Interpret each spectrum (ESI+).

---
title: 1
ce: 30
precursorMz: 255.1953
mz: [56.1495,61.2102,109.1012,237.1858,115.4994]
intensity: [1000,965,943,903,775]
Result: Ion formula probably C15H27O3+. A better scan would help confirm this. Some main peaks are unassigned, so the spectrum may be mixed. The spectrum may be mixed. Elutes at 495 s.

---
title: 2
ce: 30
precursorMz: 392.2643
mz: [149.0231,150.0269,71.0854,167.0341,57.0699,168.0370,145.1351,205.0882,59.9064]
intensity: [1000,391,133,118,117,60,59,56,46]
label: ["C8H5O3+",null,"C5H11+","C8H7O4+","C4H9+",null,null,null,null]
Result: Ion formula probably C19H38NO7+. This ion alone may not settle the call. (p = 0.65) The spectrum may be mixed. Elutes at 496 s.

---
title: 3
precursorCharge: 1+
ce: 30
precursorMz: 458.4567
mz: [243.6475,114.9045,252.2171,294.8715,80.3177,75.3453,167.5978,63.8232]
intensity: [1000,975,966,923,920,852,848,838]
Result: Ion formula probably C28H60NO3+. A better scan would help confirm this. Some main peaks are unassigned, so the spectrum may be mixed. Elutes at 496 s.

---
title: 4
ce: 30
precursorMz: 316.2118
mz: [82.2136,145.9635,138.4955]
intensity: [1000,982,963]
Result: Composition C16H30NO5+; not identified further. A better scan would help confirm this. Some main peaks are unassigned, so the spectrum may be mixed. The spectrum may be mixed. Elutes at 497 s.

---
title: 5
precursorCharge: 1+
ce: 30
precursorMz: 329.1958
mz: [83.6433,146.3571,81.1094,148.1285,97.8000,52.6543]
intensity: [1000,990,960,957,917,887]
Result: Ion formula probably C17H29O6+. This ion alone may not settle the call. Some main peaks are unassigned, so the spectrum may be mixed. Elutes at 496 s.

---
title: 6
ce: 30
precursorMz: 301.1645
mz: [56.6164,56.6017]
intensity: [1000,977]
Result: Ion formula probably C15H25O6+. This ion alone may not settle the call. Some main peaks are unassigned, so the spectrum may be mixed. Elutes at 497 s.

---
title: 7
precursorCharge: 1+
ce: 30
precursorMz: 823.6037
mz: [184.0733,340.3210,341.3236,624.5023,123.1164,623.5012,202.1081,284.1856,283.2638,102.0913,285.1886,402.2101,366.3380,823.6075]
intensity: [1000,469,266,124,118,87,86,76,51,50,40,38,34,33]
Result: Low-mass fragments fit 123.1164 C9H15+, 102.0913 C5H12NO+. Elutes at 497 s.

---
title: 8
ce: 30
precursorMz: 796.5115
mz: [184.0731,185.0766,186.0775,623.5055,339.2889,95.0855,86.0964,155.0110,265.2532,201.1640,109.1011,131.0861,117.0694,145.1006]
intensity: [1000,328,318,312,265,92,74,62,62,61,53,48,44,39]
label: ["C5H15NO4P+",null,null,null,"C21H39O3+","C7H11+","C5H12N+","C3H8O5P+",null,"C15H21+","C8H13+","C10H11+","C9H9+",null]
Result: C43H75NO10P+; most likely C43H74NO10P as [M+H]+. No structure assigned. (p = 0.71). Elutes at 496 s.

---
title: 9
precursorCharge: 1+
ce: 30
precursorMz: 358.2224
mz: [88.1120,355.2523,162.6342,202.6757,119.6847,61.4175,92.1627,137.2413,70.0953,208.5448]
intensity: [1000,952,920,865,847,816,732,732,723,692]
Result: Ion formula probably C18H32NO6+. This ion alone may not settle the call. Some main peaks are unassigned, so the spectrum may be mixed. Elutes at 497 s.

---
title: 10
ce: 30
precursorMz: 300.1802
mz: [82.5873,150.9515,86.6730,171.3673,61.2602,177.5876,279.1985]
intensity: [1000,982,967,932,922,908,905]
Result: Ion formula probably C15H26NO5+. This ion alone may not settle the call. Some main peaks are unassigned, so the spectrum may be mixed. Elutes at 495 s.

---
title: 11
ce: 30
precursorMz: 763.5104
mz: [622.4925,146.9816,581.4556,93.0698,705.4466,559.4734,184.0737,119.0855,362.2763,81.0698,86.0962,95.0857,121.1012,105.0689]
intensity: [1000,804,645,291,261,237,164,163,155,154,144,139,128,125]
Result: Ion formula probably C43H73NO8P+. Class: Glycerophospholipids. The selected precursor is its M+1 isotope peak. (p = 0.89). Elutes at 496 s.

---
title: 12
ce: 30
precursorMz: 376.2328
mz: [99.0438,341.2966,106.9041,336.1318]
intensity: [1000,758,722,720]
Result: Ion formula probably C18H34NO7+. A better scan would help confirm this. Some main peaks are unassigned, so the spectrum may be mixed. Elutes at 497 s.

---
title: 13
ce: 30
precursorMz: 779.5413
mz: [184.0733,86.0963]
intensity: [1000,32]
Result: Probably PC 36:6, C44H76NO8P, as [M+H]+. The selected precursor is its M+1 isotope peak. (p = 0.82). Elutes at 496 s.

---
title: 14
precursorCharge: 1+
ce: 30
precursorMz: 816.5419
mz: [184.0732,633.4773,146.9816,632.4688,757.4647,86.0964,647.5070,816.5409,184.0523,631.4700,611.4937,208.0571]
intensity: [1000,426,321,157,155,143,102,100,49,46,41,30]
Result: Ion formula probably C45H78NNaO8P+. The selected precursor is its M+2 isotope peak. (p = 0.80). Elutes at 496 s.

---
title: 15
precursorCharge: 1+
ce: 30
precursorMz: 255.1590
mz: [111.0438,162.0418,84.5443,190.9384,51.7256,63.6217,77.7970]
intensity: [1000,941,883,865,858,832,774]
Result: Ion formula probably C14H23O4+. A better scan would help confirm this. Some main peaks are unassigned, so the spectrum may be mixed. The spectrum may be mixed. Elutes at 497 s.

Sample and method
Organism: Caenorhabditis elegans
Mass spectrometer: Thermo Orbitrap ID-X Tribrid
Study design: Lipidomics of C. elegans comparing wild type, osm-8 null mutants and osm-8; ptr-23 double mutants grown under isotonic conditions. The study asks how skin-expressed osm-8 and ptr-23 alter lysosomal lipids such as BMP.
Sample metadata: time: day 1 adult; method: positive mode lipidomics, C18; medium: NGM plates with OP50, 51 mM NaCl; genotype: wild type; material: whole worms (day 1 adults)
Dataset: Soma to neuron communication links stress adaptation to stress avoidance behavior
